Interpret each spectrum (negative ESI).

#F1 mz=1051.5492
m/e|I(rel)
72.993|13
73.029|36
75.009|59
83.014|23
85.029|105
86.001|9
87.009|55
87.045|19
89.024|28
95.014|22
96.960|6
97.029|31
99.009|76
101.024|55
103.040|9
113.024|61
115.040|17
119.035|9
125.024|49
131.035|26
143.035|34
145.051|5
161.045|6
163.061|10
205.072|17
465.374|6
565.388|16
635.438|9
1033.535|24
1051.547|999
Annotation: Ion C54H83O20-, likely [M-H]- of C54H84O20; structure open. (p = 0.72). CE 27.5.
Peak formulas, by exact mass: 1051.547 precursor; 1033.535 C54H81O19- (loss of H2O); 635.438 C33H63O11-; 465.374 C32H49O2-; 205.072 C8H13O6-; 163.061 C6H11O5-; 161.045 C6H9O5-; 145.051 C6H9O4-; 143.035 C6H7O4-; 131.035 C5H7O4-; 125.024 C6H5O3-; 119.035 C4H7O4-; 115.040 C5H7O3-; 113.024 C5H5O3-; 103.040 C4H7O3-; 101.024 C4H5O3-; 99.009 C4H3O3-; 97.029 C5H5O2-; 95.014 C5H3O2-; 89.024 C3H5O3-; 87.045 C4H7O2-; 87.009 C3H3O3-; 85.029 C4H5O2-; 83.014 C4H3O2-; 75.009 C2H3O3-; 73.029 C3H5O2-; 72.993 C2HO3-

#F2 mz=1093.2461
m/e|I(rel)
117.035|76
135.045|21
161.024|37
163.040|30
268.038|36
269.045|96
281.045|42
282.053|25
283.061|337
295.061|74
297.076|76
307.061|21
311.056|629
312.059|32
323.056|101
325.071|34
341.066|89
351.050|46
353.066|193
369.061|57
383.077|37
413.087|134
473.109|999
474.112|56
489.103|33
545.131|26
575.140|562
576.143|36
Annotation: Ion formula probably C51H49O27-. (p = 0.50). CE 27.5.
Peak formulas, by exact mass: 473.109 C23H21O11-; 413.087 C21H17O9-; 369.061 C19H13O8-; 353.066 C19H13O7-; 351.050 C19H11O7-; 341.066 C18H13O7-; 323.056 C18H11O6-; 311.056 C17H11O6-; 297.076 C17H13O5-; 295.061 C17H11O5-; 283.061 C16H11O5-; 281.045 C16H9O5-; 269.045 C15H9O5-; 117.035 C8H5O-

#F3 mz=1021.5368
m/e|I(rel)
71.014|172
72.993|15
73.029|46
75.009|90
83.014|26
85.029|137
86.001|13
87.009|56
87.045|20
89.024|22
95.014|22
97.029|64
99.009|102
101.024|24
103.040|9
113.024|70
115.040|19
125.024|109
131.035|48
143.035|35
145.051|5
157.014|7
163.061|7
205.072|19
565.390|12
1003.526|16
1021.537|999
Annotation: Ion formula probably C53H81O19-. (p = 0.67). CE 27.5.
Peak formulas, by exact mass: 1021.537 precursor; 1003.526 C53H79O18- (loss of H2O); 565.390 C36H53O5-; 205.072 C8H13O6-; 163.061 C6H11O5-; 157.014 C6H5O5-; 143.035 C6H7O4-; 131.035 C5H7O4-; 125.024 C6H5O3-; 115.040 C5H7O3-; 113.024 C5H5O3-; 103.040 C4H7O3-; 101.024 C4H5O3-; 99.009 C4H3O3-; 97.029 C5H5O2-; 95.014 C5H3O2-; 89.024 C3H5O3-; 87.045 C4H7O2-; 87.009 C3H3O3-; 85.029 C4H5O2-; 83.014 C4H3O2-; 75.009 C2H3O3-; 73.029 C3H5O2-; 72.993 C2HO3-; 71.014 C3H3O2-

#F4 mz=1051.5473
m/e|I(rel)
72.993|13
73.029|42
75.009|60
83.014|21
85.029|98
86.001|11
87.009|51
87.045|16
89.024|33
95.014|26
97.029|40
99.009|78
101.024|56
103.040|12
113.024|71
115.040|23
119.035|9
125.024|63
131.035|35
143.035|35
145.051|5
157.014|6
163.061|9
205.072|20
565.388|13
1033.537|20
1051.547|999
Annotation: Ion C54H83O20-, likely [M-H]- of C54H84O20; structure open. (p = 0.72). CE 27.5.
Peak formulas, by exact mass: 1051.547 precursor; 1033.537 C54H81O19- (loss of H2O); 205.072 C8H13O6-; 163.061 C6H11O5-; 157.014 C6H5O5-; 145.051 C6H9O4-; 143.035 C6H7O4-; 131.035 C5H7O4-; 125.024 C6H5O3-; 119.035 C4H7O4-; 115.040 C5H7O3-; 113.024 C5H5O3-; 103.040 C4H7O3-; 101.024 C4H5O3-; 99.009 C4H3O3-; 97.029 C5H5O2-; 95.014 C5H3O2-; 89.024 C3H5O3-; 87.045 C4H7O2-; 87.009 C3H3O3-; 85.029 C4H5O2-; 83.014 C4H3O2-; 75.009 C2H3O3-; 73.029 C3H5O2-; 72.993 C2HO3-

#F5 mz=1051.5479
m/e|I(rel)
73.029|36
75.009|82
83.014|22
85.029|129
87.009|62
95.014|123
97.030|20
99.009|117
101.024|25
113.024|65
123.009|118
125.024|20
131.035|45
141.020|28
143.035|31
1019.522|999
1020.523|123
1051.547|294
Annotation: Precursor loses CH4O to 1019.522. Small ions: 113.024 C5H5O3-, 99.009 C4H3O3-, 95.014 C5H3O2-, 87.009 C3H3O3-, 85.029 C4H5O2-, 75.009 C2H3O3-. No formula scored well. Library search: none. CE 27.5.

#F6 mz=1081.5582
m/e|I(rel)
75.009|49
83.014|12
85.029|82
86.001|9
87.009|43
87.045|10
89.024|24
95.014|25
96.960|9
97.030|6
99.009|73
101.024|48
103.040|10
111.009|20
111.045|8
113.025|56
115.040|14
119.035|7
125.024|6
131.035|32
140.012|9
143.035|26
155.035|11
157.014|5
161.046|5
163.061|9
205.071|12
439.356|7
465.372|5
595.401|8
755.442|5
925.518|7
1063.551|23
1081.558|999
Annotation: Ion formula probably C55H85O21-. (p = 0.64). CE 27.5.
Peak formulas, by exact mass: 1081.558 precursor; 1063.551 C55H83O20- (loss of H2O); 925.518 C48H77O17-; 755.442 C36H67O16-; 595.401 C37H55O6-; 205.071 C8H13O6-; 163.061 C6H11O5-; 161.046 C6H9O5-; 157.014 C6H5O5-; 155.035 C7H7O4-; 143.035 C6H7O4-; 140.012 C6H4O4-•; 131.035 C5H7O4-; 125.024 C6H5O3-; 119.035 C4H7O4-; 115.040 C5H7O3-; 113.025 C5H5O3-; 111.045 C6H7O2-; 111.009 C5H3O3-; 103.040 C4H7O3-; 101.024 C4H5O3-; 99.009 C4H3O3-; 97.030 C5H5O2-; 95.014 C5H3O2-; 89.024 C3H5O3-; 87.045 C4H7O2-; 87.009 C3H3O3-; 85.029 C4H5O2-; 83.014 C4H3O2-; 75.009 C2H3O3-

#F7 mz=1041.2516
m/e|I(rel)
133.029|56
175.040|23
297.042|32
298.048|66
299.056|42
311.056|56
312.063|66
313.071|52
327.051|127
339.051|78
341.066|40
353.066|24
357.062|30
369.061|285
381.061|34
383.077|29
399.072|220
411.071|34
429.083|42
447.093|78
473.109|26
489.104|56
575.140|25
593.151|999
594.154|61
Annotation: Ion formula probably C48H49O26-. (p = 0.76). CE 27.5.
Peak formulas, by exact mass: 593.151 C27H29O15-; 489.104 C23H21O12-; 447.093 C21H19O11-; 429.083 C21H17O10-; 399.072 C20H15O9-; 369.061 C19H13O8-; 341.066 C18H13O7-; 339.051 C18H11O7-; 327.051 C17H11O7-; 313.071 C17H13O6-; 311.056 C17H11O6-; 299.056 C16H11O6-; 133.029 C8H5O2-

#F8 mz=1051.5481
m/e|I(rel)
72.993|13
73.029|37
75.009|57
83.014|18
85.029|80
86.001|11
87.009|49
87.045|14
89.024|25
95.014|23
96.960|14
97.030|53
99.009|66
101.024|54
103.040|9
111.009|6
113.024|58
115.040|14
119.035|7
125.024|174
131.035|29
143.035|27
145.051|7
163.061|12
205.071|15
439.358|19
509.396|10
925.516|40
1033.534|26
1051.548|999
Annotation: Ion formula probably C54H83O20-. (p = 0.72). CE 27.5.
Peak formulas, by exact mass: 1051.548 precursor; 925.516 C48H77O17-; 439.358 C30H47O2-; 205.071 C8H13O6-; 163.061 C6H11O5-; 145.051 C6H9O4-; 143.035 C6H7O4-; 131.035 C5H7O4-; 125.024 C6H5O3-; 119.035 C4H7O4-; 115.040 C5H7O3-; 113.024 C5H5O3-; 103.040 C4H7O3-; 101.024 C4H5O3-; 99.009 C4H3O3-; 97.030 C5H5O2-; 95.014 C5H3O2-; 89.024 C3H5O3-; 87.045 C4H7O2-; 87.009 C3H3O3-; 85.029 C4H5O2-; 83.014 C4H3O2-; 75.009 C2H3O3-; 73.029 C3H5O2-; 72.993 C2HO3-

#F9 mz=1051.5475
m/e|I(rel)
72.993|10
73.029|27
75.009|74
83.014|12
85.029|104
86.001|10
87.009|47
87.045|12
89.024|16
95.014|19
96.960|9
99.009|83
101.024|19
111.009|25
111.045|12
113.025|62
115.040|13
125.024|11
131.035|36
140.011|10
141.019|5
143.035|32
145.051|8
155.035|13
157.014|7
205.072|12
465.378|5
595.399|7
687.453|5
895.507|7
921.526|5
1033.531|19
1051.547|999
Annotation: Ion formula probably C54H83O20-. (p = 0.72). CE 27.5.
Peak formulas, by exact mass: 1051.547 precursor; 921.526 C49H77O16-; 895.507 C47H75O16-; 687.453 C33H67O14-; 595.399 C37H55O6-; 465.378 C25H53O7-; 205.072 C8H13O6-; 157.014 C6H5O5-; 155.035 C7H7O4-; 145.051 C6H9O4-; 143.035 C6H7O4-; 141.019 C6H5O4-; 131.035 C5H7O4-; 125.024 C6H5O3-; 115.040 C5H7O3-; 113.025 C5H5O3-; 111.045 C6H7O2-; 111.009 C5H3O3-; 101.024 C4H5O3-; 99.009 C4H3O3-; 95.014 C5H3O2-; 89.024 C3H5O3-; 87.045 C4H7O2-; 87.009 C3H3O3-; 85.029 C4H5O2-; 83.014 C4H3O2-; 75.009 C2H3O3-; 73.029 C3H5O2-; 72.993 C2HO3-

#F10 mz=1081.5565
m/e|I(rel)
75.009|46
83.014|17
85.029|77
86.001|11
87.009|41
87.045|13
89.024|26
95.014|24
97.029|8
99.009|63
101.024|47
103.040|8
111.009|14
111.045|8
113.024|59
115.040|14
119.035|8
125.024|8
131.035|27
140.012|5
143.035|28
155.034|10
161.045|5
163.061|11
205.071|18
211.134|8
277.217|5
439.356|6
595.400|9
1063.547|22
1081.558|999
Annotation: Ion formula probably C55H85O21-. (p = 0.64). CE 27.5.
Peak formulas, by exact mass: 1081.558 precursor; 1063.547 C55H83O20- (loss of H2O); 595.400 C37H55O6-; 277.217 C18H29O2-; 211.134 C12H19O3-; 205.071 C8H13O6-; 163.061 C6H11O5-; 161.045 C6H9O5-; 155.034 C7H7O4-; 143.035 C6H7O4-; 131.035 C5H7O4-; 125.024 C6H5O3-; 119.035 C4H7O4-; 115.040 C5H7O3-; 113.024 C5H5O3-; 111.045 C6H7O2-; 111.009 C5H3O3-; 103.040 C4H7O3-; 101.024 C4H5O3-; 99.009 C4H3O3-; 97.029 C5H5O2-; 95.014 C5H3O2-; 89.024 C3H5O3-; 87.045 C4H7O2-; 87.009 C3H3O3-; 85.029 C4H5O2-; 83.014 C4H3O2-; 75.009 C2H3O3-

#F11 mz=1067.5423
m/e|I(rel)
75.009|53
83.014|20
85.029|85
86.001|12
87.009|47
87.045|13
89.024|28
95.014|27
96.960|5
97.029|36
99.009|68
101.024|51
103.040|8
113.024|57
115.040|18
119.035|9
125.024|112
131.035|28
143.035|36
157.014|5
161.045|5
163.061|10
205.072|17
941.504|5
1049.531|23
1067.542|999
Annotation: [M-H]- of C54H84O21; probably Soyasaponin bg, CC1=C(O)C(=O)CC(OC2CC(C)(C)CC3C4=CCC5C6(C)CCC(OC7OC(C(=O)O)C(O)C(O)C7OC7OC(CO)C(O)C(O)C7OC7OC(C)C(O)C(O)C7O)C(C)(CO)C6CCC5(C)C4(C)CCC23C)O1 or a near isomer. (p = 0.78). CE 27.5.
Chance of each structure for C54H84O21 [M-H]-: Soyasaponin bg, CC1=C(O)C(=O)CC(OC2CC(C)(C)CC3C4=CCC5C6(C)CCC(OC7OC(C(=O)O)C(O)C(O)C7OC7OC(CO)C(O)C(O)C7OC7OC(C)C(O)C(O)C7O)C(C)(CO)C6CCC5(C)C4(C)CCC23C)O1, p=0.43; CC1=C(O)C(=O)CC(OC2CC(C)(C)CC3C4=CCC5C6(C)CCC(OC7OC(CO)C(O)C(O)C7OC7OC(CO)C(O)C(O)C7OC7OC(C)C(O)C(O)C7O)C(C)(C)C6CCC5(C)C4(C)CCC23C(=O)O)O1, p=0.03; none of these, p=0.54
Peak formulas, by exact mass: 1067.542 precursor; 1049.531 C54H81O20- (loss of H2O); 205.072 C8H13O6-; 163.061 C6H11O5-; 161.045 C6H9O5-; 157.014 C6H5O5-; 143.035 C6H7O4-; 131.035 C5H7O4-; 125.024 C6H5O3-; 119.035 C4H7O4-; 115.040 C5H7O3-; 113.024 C5H5O3-; 103.040 C4H7O3-; 101.024 C4H5O3-; 99.009 C4H3O3-; 97.029 C5H5O2-; 95.014 C5H3O2-; 89.024 C3H5O3-; 87.045 C4H7O2-; 87.009 C3H3O3-; 85.029 C4H5O2-; 83.014 C4H3O2-; 75.009 C2H3O3-

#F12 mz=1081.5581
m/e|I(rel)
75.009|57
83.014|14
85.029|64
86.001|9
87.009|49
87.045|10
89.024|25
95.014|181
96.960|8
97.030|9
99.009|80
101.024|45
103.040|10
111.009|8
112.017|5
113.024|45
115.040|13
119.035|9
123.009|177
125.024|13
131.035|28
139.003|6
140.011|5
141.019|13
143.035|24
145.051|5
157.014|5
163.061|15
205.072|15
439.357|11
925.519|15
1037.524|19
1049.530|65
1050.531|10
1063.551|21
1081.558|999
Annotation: Precursor loses H2O to 1063.551, CH4O to 1049.530. Small ions: 125.024 C6H5O3-, 115.040 C5H7O3-, 113.024 C5H5O3-, 103.040 C4H7O3-, 101.024 C4H5O3-, 99.009 C4H3O3-, 95.014 C5H3O2-, 89.024 C3H5O3-, 87.045 C4H7O2-, 87.009 C3H3O3-, 85.029 C4H5O2-, 83.014 C4H3O2-, 75.009 C2H3O3-. No formula scored well. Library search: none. CE 27.5.

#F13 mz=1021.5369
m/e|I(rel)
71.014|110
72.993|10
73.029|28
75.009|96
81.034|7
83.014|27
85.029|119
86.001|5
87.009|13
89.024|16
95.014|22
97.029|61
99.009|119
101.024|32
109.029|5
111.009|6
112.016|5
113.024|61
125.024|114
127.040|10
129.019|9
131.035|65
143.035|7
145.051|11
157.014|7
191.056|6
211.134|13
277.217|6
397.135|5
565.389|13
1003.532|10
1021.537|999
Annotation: Ion formula probably C53H81O19-. (p = 0.67). CE 27.5.
Peak formulas, by exact mass: 1021.537 precursor; 1003.532 C53H79O18- (loss of H2O); 565.389 C36H53O5-; 397.135 C15H25O12-; 277.217 C18H29O2-; 211.134 C12H19O3-; 191.056 C7H11O6-; 157.014 C6H5O5-; 145.051 C6H9O4-; 143.035 C6H7O4-; 131.035 C5H7O4-; 129.019 C5H5O4-; 127.040 C6H7O3-; 125.024 C6H5O3-; 113.024 C5H5O3-; 111.009 C5H3O3-; 109.029 C6H5O2-; 101.024 C4H5O3-; 99.009 C4H3O3-; 97.029 C5H5O2-; 95.014 C5H3O2-; 89.024 C3H5O3-; 87.009 C3H3O3-; 85.029 C4H5O2-; 83.014 C4H3O2-; 81.034 C5H5O-; 75.009 C2H3O3-; 73.029 C3H5O2-; 72.993 C2HO3-; 71.014 C3H3O2-

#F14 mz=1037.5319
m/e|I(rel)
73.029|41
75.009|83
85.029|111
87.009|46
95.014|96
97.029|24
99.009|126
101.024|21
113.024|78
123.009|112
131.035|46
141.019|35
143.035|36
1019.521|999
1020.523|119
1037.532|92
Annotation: Tentatively 3-Rha(1-2)Ara(1-2)GluA-22-DDMP Soyasaponenol B (NMR), CC1=C(O)C(=O)CC(OC2CC(C)(C)CC3C4=CCC5C6(C)CCC(OC7OC(C(=O)O)C(O)C(O)C7OC7OCC(O)C(O)C7OC7OC(C)C(O)C(O)C7O)C(C)(CO)C6CCC5(C)C4(C)CCC23C)O1 or a related isomer (C53H82O20, [M-H]-). (p = 0.64). CE 27.5.
Chance of each structure for C53H82O20 [M-H]-: 3-Rha(1-2)Ara(1-2)GluA-22-DDMP Soyasaponenol B (NMR), CC1=C(O)C(=O)CC(OC2CC(C)(C)CC3C4=CCC5C6(C)CCC(OC7OC(C(=O)O)C(O)C(O)C7OC7OCC(O)C(O)C7OC7OC(C)C(O)C(O)C7O)C(C)(CO)C6CCC5(C)C4(C)CCC23C)O1, p=0.15; Cc1c(CCC(C)COC2OC(CO)C(O)C(O)C2O)ccc2c1C1(C)CCC3C(CC=C4CC(OC5OC(CO)C(O)C(OC6OC(C)C(O)C(O)C6O)C5OC5OC(C)C(O)C(O)C5O)CCC43C)C1C2, p=0.06; none of these, p=0.79
Peak formulas, by exact mass: 1037.532 precursor; 1019.521 C53H79O19- (loss of H2O); 131.035 C5H7O4-; 113.024 C5H5O3-; 99.009 C4H3O3-; 95.014 C5H3O2-; 87.009 C3H3O3-; 85.029 C4H5O2-; 75.009 C2H3O3-; 73.029 C3H5O2-

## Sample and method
Study organism: Erythrina variegata
Mass spectrometer: Q Exactive
Dataset: Reference metabolome of Erythrina variegata, several tissues, redundant spectra removed
